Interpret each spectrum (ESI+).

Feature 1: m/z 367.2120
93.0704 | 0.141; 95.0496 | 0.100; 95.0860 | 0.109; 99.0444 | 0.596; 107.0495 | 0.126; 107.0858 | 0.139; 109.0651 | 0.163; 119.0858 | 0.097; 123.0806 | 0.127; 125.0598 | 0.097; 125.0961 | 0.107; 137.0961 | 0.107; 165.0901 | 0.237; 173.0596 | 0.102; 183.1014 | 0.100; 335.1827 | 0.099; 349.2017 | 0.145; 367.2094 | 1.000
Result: Best ion formula, uncertain: C20H31O6+. A better scan would help confirm this. Confidence 0.90. tR 3.3 min.
Annotated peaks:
  93.0704: C7H9+
  95.0496: C6H7O+
  95.0860: C7H11+
  99.0444: C5H7O2+
  107.0495: C7H7O+
  107.0858: C8H11+
  109.0651: C7H9O+
  119.0858: C9H11+
  123.0806: C8H11O+
  125.0598: C7H9O2+
  125.0961: C8H13O+
  137.0961: C9H13O+
  173.0596: C11H9O2+ loss of C9H22O4
  183.1014: C10H15O3+ loss of C10H16O3
  349.2017: C20H29O5+ loss of H2O
  367.2094: C20H31O6+ precursor

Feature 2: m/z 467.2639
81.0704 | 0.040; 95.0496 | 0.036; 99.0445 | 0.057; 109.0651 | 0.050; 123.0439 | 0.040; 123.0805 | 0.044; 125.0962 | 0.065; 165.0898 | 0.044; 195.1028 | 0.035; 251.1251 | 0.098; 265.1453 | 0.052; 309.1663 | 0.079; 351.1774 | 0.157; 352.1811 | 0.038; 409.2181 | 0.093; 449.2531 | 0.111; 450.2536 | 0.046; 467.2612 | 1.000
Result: Best ion formula, uncertain: C23H40NaO8+. A better scan would help confirm this. Confidence 0.72. tR 3.3 min.
Annotated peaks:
  81.0704: C6H9+
  95.0496: C6H7O+
  99.0445: C5H7O2+
  109.0651: C7H9O+
  123.0439: C7H7O2+
  123.0805: C8H11O+
  125.0962: C8H13O+
  195.1028: C11H15O3+
  251.1251: C12H20NaO4+
  265.1453: C15H21O4+
  309.1663: C15H26NaO5+ loss of C8H14O3
  351.1774: C17H28NaO6+ loss of C6H12O2
  409.2181: C20H34NaO7+ loss of C3H6O
  449.2531: C23H38NaO7+ loss of H2O
  467.2612: C23H40NaO8+ precursor

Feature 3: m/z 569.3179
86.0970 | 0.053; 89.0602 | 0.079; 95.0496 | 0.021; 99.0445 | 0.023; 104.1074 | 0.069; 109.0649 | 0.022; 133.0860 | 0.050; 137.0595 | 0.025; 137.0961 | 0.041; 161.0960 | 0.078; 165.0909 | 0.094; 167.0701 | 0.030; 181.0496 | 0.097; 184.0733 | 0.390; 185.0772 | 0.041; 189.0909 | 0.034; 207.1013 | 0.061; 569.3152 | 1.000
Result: Fragments with one fitting formula: 104.1074 C5H14NO+, 99.0445 C5H7O2+, 95.0496 C6H7O+, 89.0602 C4H9O2+, 86.0970 C5H12N+. Often a marker: 104.1074 (choline), 89.0602 (polyethylene glycol unit); isomers are possible. No formula scored well. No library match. tR 3.3 min.

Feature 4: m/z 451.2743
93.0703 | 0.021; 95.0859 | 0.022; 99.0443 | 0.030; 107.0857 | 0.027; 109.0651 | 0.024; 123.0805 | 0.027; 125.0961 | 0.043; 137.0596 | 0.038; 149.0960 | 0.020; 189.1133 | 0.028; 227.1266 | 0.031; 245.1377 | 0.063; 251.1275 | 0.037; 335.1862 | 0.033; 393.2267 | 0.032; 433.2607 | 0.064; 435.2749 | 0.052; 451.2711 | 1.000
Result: Fragments with one fitting formula: 109.0651 C7H9O+, 107.0857 C8H11+, 99.0443 C5H7O2+, 95.0859 C7H11+, 93.0703 C7H9+. No formula scored well. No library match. tR 3.3 min.

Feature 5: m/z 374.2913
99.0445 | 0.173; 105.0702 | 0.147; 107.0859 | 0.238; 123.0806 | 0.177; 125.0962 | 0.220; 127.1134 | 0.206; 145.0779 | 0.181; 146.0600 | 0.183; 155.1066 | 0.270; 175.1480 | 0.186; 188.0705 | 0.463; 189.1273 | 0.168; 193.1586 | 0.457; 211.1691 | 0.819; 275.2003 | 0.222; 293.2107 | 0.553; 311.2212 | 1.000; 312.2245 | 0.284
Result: Best ion formula, uncertain: C20H40NO5+. A better scan would help confirm this. Confidence 0.80. tR 3.3 min.
Annotated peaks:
  99.0445: C5H7O2+
  105.0702: C8H9+
  107.0859: C8H11+
  123.0806: C8H11O+
  125.0962: C8H13O+
  155.1066: C9H15O2+
  175.1480: C13H19+ loss of C7H21NO5
  189.1273: C13H17O+ loss of C7H23NO4
  193.1586: C13H21O+ loss of C7H19NO4
  211.1691: C13H23O2+ loss of C7H17NO3
  275.2003: C18H27O2+ loss of C2H13NO3
  293.2107: C18H29O3+ loss of C2H11NO2
  311.2212: C18H31O4+ loss of C2H9NO

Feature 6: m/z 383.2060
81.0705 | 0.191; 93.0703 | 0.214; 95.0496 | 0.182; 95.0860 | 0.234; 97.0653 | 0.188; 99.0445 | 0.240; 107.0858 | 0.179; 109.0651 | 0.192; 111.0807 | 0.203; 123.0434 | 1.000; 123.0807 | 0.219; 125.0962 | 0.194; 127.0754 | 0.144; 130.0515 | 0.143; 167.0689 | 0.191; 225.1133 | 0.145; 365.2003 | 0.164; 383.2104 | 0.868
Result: Formula candidates: C20H31O7+ (87% of fragment height). If C20H31O7+: peaks explained: 225.1133 C12H17O4+, 127.0754 C7H11O2+, 125.0962 C8H13O+, 123.0807 C8H11O+, 123.0434 C7H7O2+, 111.0807 C7H11O+, 109.0651 C7H9O+, 107.0858 C8H11+, 99.0445 C5H7O2+, 97.0653 C6H9O+, 95.0860 C7H11+, 95.0496 C6H7O+, 93.0703 C7H9+, 81.0705 C6H9+. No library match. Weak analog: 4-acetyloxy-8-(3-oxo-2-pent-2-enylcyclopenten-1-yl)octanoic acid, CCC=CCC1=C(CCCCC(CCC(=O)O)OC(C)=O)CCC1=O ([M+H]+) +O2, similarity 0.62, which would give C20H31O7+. tR 3.3 min.

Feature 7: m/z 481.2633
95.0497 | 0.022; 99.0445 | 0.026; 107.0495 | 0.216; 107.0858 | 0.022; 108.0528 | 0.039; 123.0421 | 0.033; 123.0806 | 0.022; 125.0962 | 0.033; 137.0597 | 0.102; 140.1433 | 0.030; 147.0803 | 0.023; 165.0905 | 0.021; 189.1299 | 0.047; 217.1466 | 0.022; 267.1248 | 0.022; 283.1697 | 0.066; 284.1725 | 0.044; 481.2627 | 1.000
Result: Tentatively OCC1OC(OC(CCCCc2ccc(O)cc2)CCc2ccc(O)cc2)C(O)C(O)C1O or a related isomer (C25H34O8, [M+NH4]+). What was isolated is the M+1 isotope of that ion. Confidence 0.58. tR 3.4 min.

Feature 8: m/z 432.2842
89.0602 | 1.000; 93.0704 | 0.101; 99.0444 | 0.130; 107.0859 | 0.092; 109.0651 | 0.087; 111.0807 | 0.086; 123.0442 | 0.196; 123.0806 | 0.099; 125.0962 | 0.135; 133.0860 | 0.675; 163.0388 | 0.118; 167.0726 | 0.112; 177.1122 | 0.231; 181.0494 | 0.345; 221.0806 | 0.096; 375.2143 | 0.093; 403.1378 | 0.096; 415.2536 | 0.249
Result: Fragments with one fitting formula: 111.0807 C7H11O+, 109.0651 C7H9O+, 107.0859 C8H11+, 99.0444 C5H7O2+, 93.0704 C7H9+, 89.0602 C4H9O2+. Often a marker: 89.0602 (polyethylene glycol unit); isomers are possible. No formula scored well. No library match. tR 3.2 min.

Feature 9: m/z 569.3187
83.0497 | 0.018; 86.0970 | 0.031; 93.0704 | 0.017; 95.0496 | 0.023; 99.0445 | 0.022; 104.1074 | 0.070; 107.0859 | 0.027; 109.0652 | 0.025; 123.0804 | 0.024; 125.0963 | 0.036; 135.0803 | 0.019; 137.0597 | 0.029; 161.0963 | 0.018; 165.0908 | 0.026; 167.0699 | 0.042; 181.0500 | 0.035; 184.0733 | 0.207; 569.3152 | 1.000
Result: Fragments with one fitting formula: 109.0652 C7H9O+, 107.0859 C8H11+, 104.1074 C5H14NO+, 99.0445 C5H7O2+, 95.0496 C6H7O+, 93.0704 C7H9+, 86.0970 C5H12N+, 83.0497 C5H7O+. Often a marker: 104.1074 (choline); isomers are possible. No formula scored well. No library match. tR 3.4 min.

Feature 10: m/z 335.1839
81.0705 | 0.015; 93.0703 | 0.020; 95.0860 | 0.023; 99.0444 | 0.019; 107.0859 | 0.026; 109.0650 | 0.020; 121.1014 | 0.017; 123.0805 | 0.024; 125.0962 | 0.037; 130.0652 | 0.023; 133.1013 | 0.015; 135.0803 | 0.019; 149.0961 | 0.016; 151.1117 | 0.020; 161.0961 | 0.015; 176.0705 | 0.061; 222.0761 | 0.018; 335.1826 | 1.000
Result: Likely formula C17H28O5 ([M+Na]+, ion C17H28NaO5+). A better scan would help confirm this. Confidence 0.75. tR 3.5 min.
Annotated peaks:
  81.0705: C6H9+
  93.0703: C7H9+
  95.0860: C7H11+
  99.0444: C5H7O2+
  107.0859: C8H11+
  109.0650: C7H9O+
  121.1014: C9H13+
  123.0805: C8H11O+
  125.0962: C8H13O+
  133.1013: C10H13+
  135.0803: C9H11O+
  149.0961: C10H13O+ loss of C7H15NaO4
  151.1117: C10H15O+ loss of C7H13NaO4
  161.0961: C11H13O+ loss of C6H15NaO4
  335.1826: C17H28NaO5+ precursor

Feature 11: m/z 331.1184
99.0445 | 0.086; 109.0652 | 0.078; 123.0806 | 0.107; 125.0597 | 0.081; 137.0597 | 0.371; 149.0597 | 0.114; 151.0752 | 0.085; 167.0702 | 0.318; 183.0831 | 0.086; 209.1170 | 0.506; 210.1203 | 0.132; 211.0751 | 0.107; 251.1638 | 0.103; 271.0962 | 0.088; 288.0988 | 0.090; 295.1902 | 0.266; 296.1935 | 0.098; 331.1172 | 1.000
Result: Best ion formula, uncertain: C18H19O6+. A better scan would help confirm this. Confidence 0.82. tR 3.5 min.
Annotated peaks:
  99.0445: C5H7O2+
  109.0652: C7H9O+
  123.0806: C8H11O+
  125.0597: C7H9O2+
  137.0597: C8H9O2+ loss of C10H10O4
  149.0597: C9H9O2+ loss of C9H10O4
  151.0752: C9H11O2+ loss of C9H8O4
  167.0702: C9H11O3+ loss of C9H8O3
  211.0751: C14H11O2+ loss of C4H8O4
  271.0962: C16H15O4+ loss of C2H4O2
  288.0988: C16H16O5+•
  331.1172: C18H19O6+ precursor

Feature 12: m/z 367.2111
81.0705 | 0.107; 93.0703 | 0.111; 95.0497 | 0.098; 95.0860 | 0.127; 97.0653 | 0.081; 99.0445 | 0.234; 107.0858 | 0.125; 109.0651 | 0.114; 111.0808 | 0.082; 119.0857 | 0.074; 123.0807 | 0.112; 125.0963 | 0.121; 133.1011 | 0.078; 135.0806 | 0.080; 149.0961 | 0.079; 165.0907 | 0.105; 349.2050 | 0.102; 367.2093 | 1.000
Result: Best ion formula, uncertain: C20H31O6+. Confidence 0.67. tR 3.5 min.
Annotated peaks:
  81.0705: C6H9+
  93.0703: C7H9+
  95.0497: C6H7O+
  95.0860: C7H11+
  97.0653: C6H9O+
  99.0445: C5H7O2+
  107.0858: C8H11+
  109.0651: C7H9O+
  111.0808: C7H11O+
  119.0857: C9H11+
  123.0807: C8H11O+
  125.0963: C8H13O+
  133.1011: C10H13+
  135.0806: C9H11O+
  149.0961: C10H13O+
  165.0907: C10H13O2+
  367.2093: C20H31O6+ precursor

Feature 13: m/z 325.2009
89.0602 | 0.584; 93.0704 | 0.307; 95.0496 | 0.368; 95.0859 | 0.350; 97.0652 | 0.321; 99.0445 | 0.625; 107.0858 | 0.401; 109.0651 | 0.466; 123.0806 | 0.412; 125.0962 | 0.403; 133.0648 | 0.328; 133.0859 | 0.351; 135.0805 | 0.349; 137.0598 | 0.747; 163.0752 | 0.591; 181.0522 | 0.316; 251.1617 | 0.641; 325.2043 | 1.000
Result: Fragments with one fitting formula: 109.0651 C7H9O+, 107.0858 C8H11+, 99.0445 C5H7O2+, 97.0652 C6H9O+, 95.0859 C7H11+, 95.0496 C6H7O+, 93.0704 C7H9+, 89.0602 C4H9O2+. Often a marker: 89.0602 (polyethylene glycol unit); isomers are possible. No formula scored well. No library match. tR 3.2 min.

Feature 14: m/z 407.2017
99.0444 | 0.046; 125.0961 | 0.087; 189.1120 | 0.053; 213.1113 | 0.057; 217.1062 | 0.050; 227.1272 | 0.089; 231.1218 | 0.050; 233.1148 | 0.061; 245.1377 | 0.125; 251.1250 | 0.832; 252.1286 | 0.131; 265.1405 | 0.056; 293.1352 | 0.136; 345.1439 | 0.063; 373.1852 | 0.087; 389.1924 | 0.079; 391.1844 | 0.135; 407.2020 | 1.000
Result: Likely formula C20H32O7 ([M+Na]+, ion C20H32NaO7+). Confidence 0.78. tR 3.3 min.
Annotated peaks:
  99.0444: C5H7O2+
  125.0961: C8H13O+
  189.1120: C9H17O4+
  213.1113: C11H17O4+ loss of C9H15NaO3
  227.1272: C12H19O4+ loss of C8H13NaO3
  233.1148: C12H18NaO3+ loss of C8H14O4
  245.1377: C12H21O5+ loss of C8H11NaO2
  251.1250: C12H20NaO4+ loss of C8H12O3
  265.1405: C13H22NaO4+ loss of C7H10O3
  293.1352: C14H22NaO5+ loss of C6H10O2
  389.1924: C20H30NaO6+ loss of H2O
  407.2020: C20H32NaO7+ precursor

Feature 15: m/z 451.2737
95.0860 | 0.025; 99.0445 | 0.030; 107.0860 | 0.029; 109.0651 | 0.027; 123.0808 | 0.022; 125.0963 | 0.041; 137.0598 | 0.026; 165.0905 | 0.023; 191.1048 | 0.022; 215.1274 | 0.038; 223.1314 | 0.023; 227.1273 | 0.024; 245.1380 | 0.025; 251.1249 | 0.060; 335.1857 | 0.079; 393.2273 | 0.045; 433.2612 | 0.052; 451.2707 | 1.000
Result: Fragments with one fitting formula: 123.0808 C8H11O+, 109.0651 C7H9O+, 107.0860 C8H11+, 99.0445 C5H7O2+, 95.0860 C7H11+. No formula scored well. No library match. tR 3.4 min.

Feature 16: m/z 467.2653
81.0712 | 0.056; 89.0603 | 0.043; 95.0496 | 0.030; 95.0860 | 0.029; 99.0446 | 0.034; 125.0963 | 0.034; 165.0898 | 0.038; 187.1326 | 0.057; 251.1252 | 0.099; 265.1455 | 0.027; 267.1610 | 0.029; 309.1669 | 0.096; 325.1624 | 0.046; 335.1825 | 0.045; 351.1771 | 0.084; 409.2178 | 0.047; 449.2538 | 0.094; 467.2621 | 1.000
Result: Losses from the precursor: H2O to 449.2538. Fragments with one fitting formula: 99.0446 C5H7O2+, 95.0860 C7H11+, 95.0496 C6H7O+, 89.0603 C4H9O2+. Often a marker: 89.0603 (polyethylene glycol unit); isomers are possible. No formula scored well. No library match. tR 3.2 min.

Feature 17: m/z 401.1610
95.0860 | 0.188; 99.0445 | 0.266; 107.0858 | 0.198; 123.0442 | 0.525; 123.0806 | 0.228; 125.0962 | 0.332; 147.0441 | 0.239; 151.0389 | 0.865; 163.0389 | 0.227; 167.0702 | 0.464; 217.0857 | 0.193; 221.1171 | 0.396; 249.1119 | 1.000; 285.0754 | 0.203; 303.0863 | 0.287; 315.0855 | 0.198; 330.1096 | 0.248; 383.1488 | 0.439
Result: Best ion formula, uncertain: C22H25O7+. A better scan would help confirm this. Confidence 0.63. tR 3.2 min.
Annotated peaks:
  95.0860: C7H11+
  99.0445: C5H7O2+
  107.0858: C8H11+
  123.0442: C7H7O2+
  123.0806: C8H11O+
  125.0962: C8H13O+
  147.0441: C9H7O2+
  151.0389: C8H7O3+
  163.0389: C9H7O3+
  167.0702: C9H11O3+
  217.0857: C13H13O3+ loss of C9H12O4
  221.1171: C13H17O3+ loss of C9H8O4
  249.1119: C14H17O4+ loss of C8H8O3
  285.0754: C16H13O5+ loss of C6H12O2
  303.0863: C16H15O6+ loss of C6H10O
  315.0855: C17H15O6+ loss of C5H10O
  330.1096: C18H18O6+•
  383.1488: C22H23O6+ loss of H2O

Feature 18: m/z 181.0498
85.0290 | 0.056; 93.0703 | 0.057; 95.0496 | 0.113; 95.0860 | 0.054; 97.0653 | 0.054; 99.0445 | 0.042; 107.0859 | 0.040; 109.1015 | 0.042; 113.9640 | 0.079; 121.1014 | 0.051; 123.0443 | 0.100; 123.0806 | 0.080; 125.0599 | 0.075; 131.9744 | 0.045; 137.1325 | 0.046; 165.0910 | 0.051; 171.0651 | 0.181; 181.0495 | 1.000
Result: Ion formula C9H9O4+; adduct and structure open. tR 3.2 min.

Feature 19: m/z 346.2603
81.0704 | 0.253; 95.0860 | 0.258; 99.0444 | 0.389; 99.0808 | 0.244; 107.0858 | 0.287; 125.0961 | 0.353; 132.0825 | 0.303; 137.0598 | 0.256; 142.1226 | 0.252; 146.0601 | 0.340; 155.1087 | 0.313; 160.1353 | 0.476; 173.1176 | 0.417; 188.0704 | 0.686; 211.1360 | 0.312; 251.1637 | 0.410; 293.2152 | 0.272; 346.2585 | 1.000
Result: Best ion formula, uncertain: C18H36NO5+. A better scan would help confirm this. Confidence 0.64. tR 3.2 min.
Annotated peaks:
  81.0704: C6H9+
  95.0860: C7H11+
  99.0444: C5H7O2+
  99.0808: C6H11O+
  107.0858: C8H11+
  125.0961: C8H13O+
  137.0598: C8H9O2+
  173.1176: C9H17O3+ loss of C9H19NO2
  251.1637: C15H23O3+ loss of C3H13NO2
  346.2585: C18H36NO5+ precursor

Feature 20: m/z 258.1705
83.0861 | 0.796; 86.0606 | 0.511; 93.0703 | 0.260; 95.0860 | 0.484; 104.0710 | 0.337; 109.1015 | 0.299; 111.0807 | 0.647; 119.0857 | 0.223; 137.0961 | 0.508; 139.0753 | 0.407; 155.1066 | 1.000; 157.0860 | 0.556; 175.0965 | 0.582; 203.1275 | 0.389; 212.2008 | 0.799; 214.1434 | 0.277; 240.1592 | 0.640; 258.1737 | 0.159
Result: Best ion formula, uncertain: C13H24NO4+. Confidence 0.77. tR 3.2 min.
Annotated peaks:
  83.0861: C6H11+ loss of C7H13NO4
  86.0606: C4H8NO+ loss of C9H16O3
  93.0703: C7H9+ loss of C6H15NO4
  95.0860: C7H11+ loss of C6H13NO4
  104.0710: C4H10NO2+ loss of C9H14O2
  109.1015: C8H13+ loss of C5H11NO4
  111.0807: C7H11O+ loss of C6H13NO3
  119.0857: C9H11+ loss of C4H13NO4
  137.0961: C9H13O+ loss of C4H11NO3
  139.0753: C8H11O2+ loss of C5H13NO2
  155.1066: C9H15O2+ loss of C4H9NO2
  157.0860: C8H13O3+ loss of C5H11NO
  175.0965: C8H15O4+ loss of C5H9N
  203.1275: C10H19O4+ loss of C3H5N
  214.1434: C11H20NO3+ loss of C2H4O
  240.1592: C13H22NO3+ loss of H2O

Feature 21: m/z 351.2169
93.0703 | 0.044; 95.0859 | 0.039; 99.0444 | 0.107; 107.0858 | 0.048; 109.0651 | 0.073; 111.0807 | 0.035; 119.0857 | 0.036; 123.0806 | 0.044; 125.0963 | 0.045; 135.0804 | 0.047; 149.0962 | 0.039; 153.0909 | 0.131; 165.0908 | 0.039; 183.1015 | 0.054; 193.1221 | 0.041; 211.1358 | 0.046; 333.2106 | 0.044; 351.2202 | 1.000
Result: Formula candidates: C20H31O5+ (86% of fragment height). If C20H31O5+: fragments: 193.1221 C12H17O2+, 183.1015 C10H15O3+, 165.0908 C10H13O2+, 153.0909 C9H13O2+, 149.0962 C10H13O+, 135.0804 C9H11O+, 125.0963 C8H13O+, 123.0806 C8H11O+, 119.0857 C9H11+, 111.0807 C7H11O+, 109.0651 C7H9O+, 107.0858 C8H11+, 99.0444 C5H7O2+, 95.0859 C7H11+, 93.0703 C7H9+. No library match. tR 3.3 min.

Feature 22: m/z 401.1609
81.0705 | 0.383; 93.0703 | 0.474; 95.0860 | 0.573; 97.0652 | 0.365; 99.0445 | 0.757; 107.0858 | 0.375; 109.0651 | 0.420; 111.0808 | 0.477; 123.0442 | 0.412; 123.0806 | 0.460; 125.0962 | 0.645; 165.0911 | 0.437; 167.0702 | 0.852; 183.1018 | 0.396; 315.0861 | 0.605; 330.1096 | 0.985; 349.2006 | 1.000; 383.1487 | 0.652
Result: Best ion formula, uncertain: C22H25O7+. Confidence 0.57. tR 3.4 min.
Annotated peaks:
  81.0705: C6H9+
  93.0703: C7H9+
  95.0860: C7H11+
  97.0652: C6H9O+
  99.0445: C5H7O2+
  107.0858: C8H11+
  109.0651: C7H9O+
  111.0808: C7H11O+
  123.0442: C7H7O2+
  123.0806: C8H11O+
  125.0962: C8H13O+
  165.0911: C10H13O2+
  167.0702: C9H11O3+
  183.1018: C10H15O3+
  315.0861: C17H15O6+ loss of C5H10O
  330.1096: C18H18O6+•
  383.1487: C22H23O6+ loss of H2O

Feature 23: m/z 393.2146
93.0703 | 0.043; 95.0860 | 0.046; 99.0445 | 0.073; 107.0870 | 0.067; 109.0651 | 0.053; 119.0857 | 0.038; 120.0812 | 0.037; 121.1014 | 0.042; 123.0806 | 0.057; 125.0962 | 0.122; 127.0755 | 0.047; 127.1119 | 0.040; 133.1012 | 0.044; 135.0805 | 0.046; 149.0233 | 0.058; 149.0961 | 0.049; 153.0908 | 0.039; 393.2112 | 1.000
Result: Fragments with one fitting formula: 133.1012 C10H13+, 121.1014 C9H13+, 120.0812 C8H10N+, 119.0857 C9H11+, 109.0651 C7H9O+, 99.0445 C5H7O2+, 95.0860 C7H11+, 93.0703 C7H9+. Often a marker: 120.0812 (phenylalanine immonium); isomers are possible. No formula scored well. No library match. tR 3.3 min.

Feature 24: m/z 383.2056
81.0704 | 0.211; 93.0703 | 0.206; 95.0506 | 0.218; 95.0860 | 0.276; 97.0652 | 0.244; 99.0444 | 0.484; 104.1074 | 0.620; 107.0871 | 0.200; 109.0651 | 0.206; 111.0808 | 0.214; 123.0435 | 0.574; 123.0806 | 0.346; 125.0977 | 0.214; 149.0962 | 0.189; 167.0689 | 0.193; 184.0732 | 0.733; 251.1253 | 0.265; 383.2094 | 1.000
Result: Fragments with one fitting formula: 111.0808 C7H11O+, 109.0651 C7H9O+, 104.1074 C5H14NO+, 99.0444 C5H7O2+, 97.0652 C6H9O+, 95.0860 C7H11+, 93.0703 C7H9+, 81.0704 C6H9+. Often a marker: 104.1074 (choline); isomers are possible. No formula scored well. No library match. tR 3.2 min.

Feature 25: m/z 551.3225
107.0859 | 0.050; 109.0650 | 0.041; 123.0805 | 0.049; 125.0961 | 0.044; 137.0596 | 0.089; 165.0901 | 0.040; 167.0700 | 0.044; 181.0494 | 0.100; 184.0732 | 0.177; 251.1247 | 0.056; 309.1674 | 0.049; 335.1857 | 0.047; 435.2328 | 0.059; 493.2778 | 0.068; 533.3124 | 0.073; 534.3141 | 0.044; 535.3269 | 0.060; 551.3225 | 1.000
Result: Losses from the precursor: H2O to 533.3124. Fragments with one fitting formula: 109.0650 C7H9O+, 107.0859 C8H11+. Formula candidates: C31H43N4O5+ (85% of fragment height). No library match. tR 3.4 min.

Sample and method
Listed for the study as a whole: Homo sapiens, environmental samples
Mass spectrometer: Orbitrap (Q-Exactive)
Preparation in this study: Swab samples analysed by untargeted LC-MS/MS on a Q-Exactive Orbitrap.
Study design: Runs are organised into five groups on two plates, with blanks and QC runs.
Sample metadata: material: swab
